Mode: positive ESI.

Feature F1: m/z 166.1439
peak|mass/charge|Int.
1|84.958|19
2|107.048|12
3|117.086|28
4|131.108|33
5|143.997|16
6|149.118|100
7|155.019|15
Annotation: Losses from the precursor: NH3 to 149.118, H2O + NH3 to 131.108. Retention time: 2.1 min.

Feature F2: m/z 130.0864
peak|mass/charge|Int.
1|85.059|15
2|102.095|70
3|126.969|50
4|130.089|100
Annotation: Best ion formula, uncertain: C6H12NO2+. Retention time: 2.9 min.

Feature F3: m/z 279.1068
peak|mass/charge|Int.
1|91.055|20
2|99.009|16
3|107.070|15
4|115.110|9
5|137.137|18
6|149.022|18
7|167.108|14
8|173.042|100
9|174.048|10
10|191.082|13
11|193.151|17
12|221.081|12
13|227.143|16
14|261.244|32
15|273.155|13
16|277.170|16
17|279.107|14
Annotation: By mass alone: 107.070 C4H11O3+, 91.055 C7H7+. Retention time: 4.6 min.

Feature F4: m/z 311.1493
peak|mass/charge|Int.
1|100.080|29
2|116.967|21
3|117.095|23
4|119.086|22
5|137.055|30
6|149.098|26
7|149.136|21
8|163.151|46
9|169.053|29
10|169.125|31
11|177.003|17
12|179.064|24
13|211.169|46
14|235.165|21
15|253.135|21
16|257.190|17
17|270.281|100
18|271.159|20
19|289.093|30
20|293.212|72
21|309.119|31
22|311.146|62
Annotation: Losses from the precursor: C6H10O5 to 149.098. By mass alone: 119.086 C9H11+. Retention time: 9.5 min.

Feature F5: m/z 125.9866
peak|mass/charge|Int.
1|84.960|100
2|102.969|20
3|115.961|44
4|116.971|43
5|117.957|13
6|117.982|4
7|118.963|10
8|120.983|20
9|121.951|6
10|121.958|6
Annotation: Likely inorganic or metal-containing ion. (p = 0.80). Retention time: 10.0 min.

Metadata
Mass spectrometer: maXis
This injection: run type: blank
Study: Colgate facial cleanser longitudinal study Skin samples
Tags: Facial cleanser, skin, temporal
